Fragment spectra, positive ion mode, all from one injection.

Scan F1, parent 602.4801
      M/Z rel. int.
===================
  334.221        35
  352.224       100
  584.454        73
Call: Best ion formula, uncertain: C34H68NO5S+. This scan alone may not settle the call. Some main peaks are unassigned, so the spectrum may be mixed. It comes off at 14.7 min.

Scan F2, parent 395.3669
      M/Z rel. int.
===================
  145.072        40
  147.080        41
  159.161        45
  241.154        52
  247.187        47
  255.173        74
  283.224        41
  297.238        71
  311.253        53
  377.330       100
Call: Best ion formula, uncertain: C29H47+. This scan alone may not settle the call. Some main peaks are unassigned, so the spectrum may be mixed. It comes off at 15.0 min.

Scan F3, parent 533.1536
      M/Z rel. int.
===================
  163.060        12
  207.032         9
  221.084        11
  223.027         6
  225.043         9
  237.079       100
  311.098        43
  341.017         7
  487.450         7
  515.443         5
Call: Ranked ion formulas (unconfirmed): C20H29N4O11S+ 0.19. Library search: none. It comes off at 14.8 min.

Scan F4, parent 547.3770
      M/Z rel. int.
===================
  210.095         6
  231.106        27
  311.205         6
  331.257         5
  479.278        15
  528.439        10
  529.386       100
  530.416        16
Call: Best ion formula, uncertain: C36H51O4+. This ion alone may not settle the call. Some main peaks are unassigned, so the spectrum may be mixed. It comes off at 14.7 min.

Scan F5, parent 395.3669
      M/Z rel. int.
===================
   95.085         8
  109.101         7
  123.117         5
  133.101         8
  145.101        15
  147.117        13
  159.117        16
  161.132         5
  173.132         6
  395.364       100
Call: Best ion formula, uncertain: C29H47+. Class: Steroids and steroid derivatives. Estimated probability 0.88. It comes off at 15.0 min.
Chance of each structure: 0.19 Ikshusterol, CCC(CCC(C)C1CCC2C3C(O)C=C4CC(O)CCC4(C)C3CCC12C)C(C)C as [M+H-2H2O]+; 0.04 Stigmast-4-ene-3,6-diol, CCC(CCC(C)C1CCC2C3CC(O)C4=CC(O)CCC4(C)C3CCC12C)C(C)C as [M+H-2H2O]+; 0.04 CCC(CCC(C)C1CCC2C3C=CC4=CC=CCC4(C)C3CCC12C)C(C)C as [M+H]+; 0.73 none of these
Peaks: 395.364 precursor; 173.132 C13H17+; 161.132 C12H17+; 159.117 C12H15+; 147.117 C11H15+; 145.101 C11H13+; 133.101 C10H13+; 123.117 C9H15+; 109.101 C8H13+; 95.085 C7H11+

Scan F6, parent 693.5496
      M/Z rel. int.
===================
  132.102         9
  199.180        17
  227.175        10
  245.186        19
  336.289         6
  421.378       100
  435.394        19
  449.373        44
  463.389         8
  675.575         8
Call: Low-mass fragments fit 132.102 C6H14NO2+. Formula: undetermined. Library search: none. It comes off at 14.6 min.

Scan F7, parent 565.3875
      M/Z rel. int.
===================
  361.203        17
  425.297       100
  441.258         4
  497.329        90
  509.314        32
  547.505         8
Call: Best ion formula, uncertain: C36H53O5+. This scan alone may not settle the call. Some main peaks are unassigned, so the spectrum may be mixed. It comes off at 14.9 min.

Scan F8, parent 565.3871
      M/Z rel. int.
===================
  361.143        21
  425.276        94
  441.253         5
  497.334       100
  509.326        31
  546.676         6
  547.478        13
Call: Best ion formula, uncertain: C36H53O5+. This scan alone may not settle the call. Some main peaks are unassigned, so the spectrum may be mixed. It comes off at 14.6 min.

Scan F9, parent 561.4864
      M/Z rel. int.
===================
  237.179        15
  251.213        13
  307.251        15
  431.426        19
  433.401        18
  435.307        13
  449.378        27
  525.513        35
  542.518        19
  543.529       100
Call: The ion is C36H65O4+. This scan alone may not settle the call. Some main peaks are unassigned, so the spectrum may be mixed. It comes off at 14.6 min.

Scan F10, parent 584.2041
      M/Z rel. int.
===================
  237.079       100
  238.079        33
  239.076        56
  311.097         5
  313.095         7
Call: Ranked ion formulas (unconfirmed): C29H34N3O8S+ 0.16. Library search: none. It comes off at 14.8 min.

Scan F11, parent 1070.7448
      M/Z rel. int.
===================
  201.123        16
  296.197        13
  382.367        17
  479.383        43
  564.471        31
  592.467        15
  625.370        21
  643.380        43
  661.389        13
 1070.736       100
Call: Formula: undetermined. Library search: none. It comes off at 14.7 min.

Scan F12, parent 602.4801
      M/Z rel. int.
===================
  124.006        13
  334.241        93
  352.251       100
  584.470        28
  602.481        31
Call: Best ion formula, uncertain: C34H68NO5S+. This scan alone may not settle the call. Estimated probability 0.85. It comes off at 14.7 min.
Chance of each structure for C34H69NO6S [M+H-H2O]+: 0.12 Sulfobacin A, CC(C)CCCCCCCCCCCC(O)CC(=O)NC(CS(=O)(=O)O)C(O)CCCCCCCCCCCC(C)C; 0.88 none of these
Peaks: 602.481 precursor; 584.470 C34H66NO4S+ loss of H2O; 352.251 C17H38NO4S+; 334.241 C17H36NO3S+; 124.006 C2H6NO3S+

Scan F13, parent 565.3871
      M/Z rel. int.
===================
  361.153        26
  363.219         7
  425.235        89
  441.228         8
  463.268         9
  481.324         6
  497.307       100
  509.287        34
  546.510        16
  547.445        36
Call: Best ion formula, uncertain: C36H53O5+. This scan alone may not settle the call. Some main peaks are unassigned, so the spectrum may be mixed. It comes off at 14.7 min.

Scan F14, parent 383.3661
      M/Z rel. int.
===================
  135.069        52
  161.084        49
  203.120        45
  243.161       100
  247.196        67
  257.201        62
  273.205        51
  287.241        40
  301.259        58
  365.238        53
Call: The ion is C28H47+. This scan alone may not settle the call. Some main peaks are unassigned, so the spectrum may be mixed. It comes off at 14.9 min.

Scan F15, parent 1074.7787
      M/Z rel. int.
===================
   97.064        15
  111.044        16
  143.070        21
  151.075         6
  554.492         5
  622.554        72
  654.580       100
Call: Low-mass fragments fit 143.070 C7H11O3+, 111.044 C6H7O2+, 97.064 C6H9O+. Formula: undetermined. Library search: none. It comes off at 14.8 min.

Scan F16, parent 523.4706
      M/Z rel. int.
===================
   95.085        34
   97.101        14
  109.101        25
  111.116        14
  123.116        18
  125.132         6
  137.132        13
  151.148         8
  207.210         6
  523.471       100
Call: Best ion formula, uncertain: C33H63O4+. It comes off at 14.7 min.
Peaks: 523.471 precursor; 207.210 C15H27+; 151.148 C11H19+; 137.132 C10H17+; 125.132 C9H17+; 123.116 C9H15+; 111.116 C8H15+; 109.101 C8H13+; 97.101 C7H13+; 95.085 C7H11+

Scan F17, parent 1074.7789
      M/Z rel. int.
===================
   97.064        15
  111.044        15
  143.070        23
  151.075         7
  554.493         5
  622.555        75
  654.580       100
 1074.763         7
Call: Low-mass fragments fit 143.070 C7H11O3+, 111.044 C6H7O2+, 97.064 C6H9O+. Formula: undetermined. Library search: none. It comes off at 14.6 min.

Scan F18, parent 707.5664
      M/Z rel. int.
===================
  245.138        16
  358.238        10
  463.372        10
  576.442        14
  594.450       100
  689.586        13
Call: Ranked ion formulas (unconfirmed): C38H80N2O7P+ 0.10. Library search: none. It comes off at 14.8 min.

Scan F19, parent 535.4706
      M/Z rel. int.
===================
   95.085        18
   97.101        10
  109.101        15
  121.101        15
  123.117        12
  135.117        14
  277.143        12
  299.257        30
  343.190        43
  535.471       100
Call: Low-mass fragments fit 135.117 C10H15+, 123.117 C9H15+, 121.101 C9H13+, 109.101 C8H13+, 97.101 C7H13+, 95.085 C7H11+. Formula: undetermined. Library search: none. It comes off at 14.7 min.

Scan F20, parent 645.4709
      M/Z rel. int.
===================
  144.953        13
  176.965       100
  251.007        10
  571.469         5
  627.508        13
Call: Best ion formula, uncertain: C39H65O7+. This scan alone may not settle the call. Some main peaks are unassigned, so the spectrum may be mixed. It comes off at 14.9 min.

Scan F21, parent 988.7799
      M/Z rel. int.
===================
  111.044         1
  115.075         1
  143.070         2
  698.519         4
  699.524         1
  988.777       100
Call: Low-mass fragments fit 143.070 C7H11O3+, 115.075 C6H11O2+, 111.044 C6H7O2+. Formula: undetermined. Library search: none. It comes off at 14.7 min.

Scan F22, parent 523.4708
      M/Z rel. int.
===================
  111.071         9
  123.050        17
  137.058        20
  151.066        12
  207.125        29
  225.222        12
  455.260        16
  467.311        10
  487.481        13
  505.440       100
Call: The ion is C33H63O4+. This scan alone may not settle the call. It comes off at 14.6 min.

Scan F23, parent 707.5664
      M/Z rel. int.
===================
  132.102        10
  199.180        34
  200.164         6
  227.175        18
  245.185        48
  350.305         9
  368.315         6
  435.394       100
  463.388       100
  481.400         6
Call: Low-mass fragments fit 132.102 C6H14NO2+. Ranked ion formulas (unconfirmed): C38H80N2O7P+ 0.19. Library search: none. It comes off at 14.8 min.

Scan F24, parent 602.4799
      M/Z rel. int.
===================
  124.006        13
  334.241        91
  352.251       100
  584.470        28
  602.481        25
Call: Best ion formula, uncertain: C34H68NO5S+. This scan alone may not settle the call. Estimated probability 0.68. It comes off at 14.6 min.
Peaks: 602.481 precursor; 584.470 C34H66NO4S+ loss of H2O; 352.251 C17H38NO4S+; 334.241 C17H36NO3S+; 124.006 C2H6NO3S+

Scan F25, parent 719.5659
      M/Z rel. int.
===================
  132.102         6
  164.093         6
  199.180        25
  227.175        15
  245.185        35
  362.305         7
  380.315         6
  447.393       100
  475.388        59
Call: Low-mass fragments fit 164.093 C7H10N5+, 132.102 C6H14NO2+. Ranked ion formulas (unconfirmed): C41H75N4O6+ 0.15; C39H80N2O7P+ 0.13. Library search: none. It comes off at 14.7 min.

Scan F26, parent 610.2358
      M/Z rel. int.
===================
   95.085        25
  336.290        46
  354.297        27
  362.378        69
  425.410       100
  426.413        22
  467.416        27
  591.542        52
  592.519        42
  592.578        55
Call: Low-mass fragments fit 95.085 C7H11+. Formula: undetermined. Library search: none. It comes off at 14.8 min.

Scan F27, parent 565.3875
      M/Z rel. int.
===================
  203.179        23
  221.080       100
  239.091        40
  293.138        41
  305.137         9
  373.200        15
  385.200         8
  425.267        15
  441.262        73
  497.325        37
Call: C36H53O5+; most likely C36H52O5 as [M+H]+. No structure assigned. Estimated probability 0.81. It comes off at 14.9 min.
Chance of each structure for C36H52O5 [M+H]+: 0.14 CCC(C)C(=O)C12C(=O)C3=C(OC(C)(C)C4OC34)C(CC=C(C)C)(CC(CC=C(C)C)C1(C)CCC=C(C)C)C2=O (in silico); 0.86 none of these
Peaks: 497.325 C31H45O5+ loss of C5H8; 441.262 C27H37O5+ loss of C9H16; 425.267 C27H37O4+ loss of C9H16O; 385.200 C23H29O5+ loss of C13H24; 373.200 C22H29O5+ loss of C14H24; 305.137 C17H21O5+; 293.138 C16H21O5+; 239.091 C12H15O5+; 221.080 C12H13O4+; 203.179 C15H23+

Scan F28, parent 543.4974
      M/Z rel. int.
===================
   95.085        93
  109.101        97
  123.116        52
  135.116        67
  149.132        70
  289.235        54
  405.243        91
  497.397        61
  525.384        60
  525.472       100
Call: Low-mass fragments fit 149.132 C11H17+, 135.116 C10H15+, 123.116 C9H15+, 109.101 C8H13+, 95.085 C7H11+. Formula: undetermined. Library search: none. It comes off at 14.6 min.

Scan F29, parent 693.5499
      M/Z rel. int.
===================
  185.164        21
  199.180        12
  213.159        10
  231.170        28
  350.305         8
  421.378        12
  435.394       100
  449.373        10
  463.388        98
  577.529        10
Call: Ranked ion formulas (unconfirmed): C39H73N4O6+ 0.10. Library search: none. It comes off at 14.8 min.

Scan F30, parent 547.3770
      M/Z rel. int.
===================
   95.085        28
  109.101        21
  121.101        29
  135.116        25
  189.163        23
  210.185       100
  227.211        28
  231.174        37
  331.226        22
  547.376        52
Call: Best ion formula, uncertain: C36H51O4+. This ion alone may not settle the call. Estimated probability 0.53. It comes off at 14.7 min.
Peaks: 547.376 precursor; 331.226 C21H31O3+; 231.174 C16H23O+; 189.163 C14H21+; 135.116 C10H15+; 121.101 C9H13+; 109.101 C8H13+; 95.085 C7H11+

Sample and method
Source given for the study: soil microbial community
MS platform: LTQ Orbitrap Velos Pro
Treatment: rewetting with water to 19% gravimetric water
Time: 90 min after wet-up
Material: arid grassland soil
Method: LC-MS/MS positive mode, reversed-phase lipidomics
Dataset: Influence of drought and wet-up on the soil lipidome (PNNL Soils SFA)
Keywords: soil lipidomics, drought, wet-up
